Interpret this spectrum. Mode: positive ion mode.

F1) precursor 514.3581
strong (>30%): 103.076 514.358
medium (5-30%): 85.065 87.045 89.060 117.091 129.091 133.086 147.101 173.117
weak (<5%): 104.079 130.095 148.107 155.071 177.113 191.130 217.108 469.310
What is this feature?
Ion formula probably C24H52NO10+. Another ion of the same compound would help confirm this. Estimated probability 0.61. tR 3.5 min.
Peak assignments: 514.358 precursor | 177.113 C8H17O4+ | 173.117 C9H17O3+ | 147.101 C7H15O3+ | 129.091 C7H13O2+ | 117.091 C6H13O2+ | 103.076 C5H11O2+ | 89.060 C4H9O2+ | 87.045 C4H7O2+ | 85.065 C5H9O+

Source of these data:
Species: Homo sapiens
Mass spectrometer: Q Exactive
Preparation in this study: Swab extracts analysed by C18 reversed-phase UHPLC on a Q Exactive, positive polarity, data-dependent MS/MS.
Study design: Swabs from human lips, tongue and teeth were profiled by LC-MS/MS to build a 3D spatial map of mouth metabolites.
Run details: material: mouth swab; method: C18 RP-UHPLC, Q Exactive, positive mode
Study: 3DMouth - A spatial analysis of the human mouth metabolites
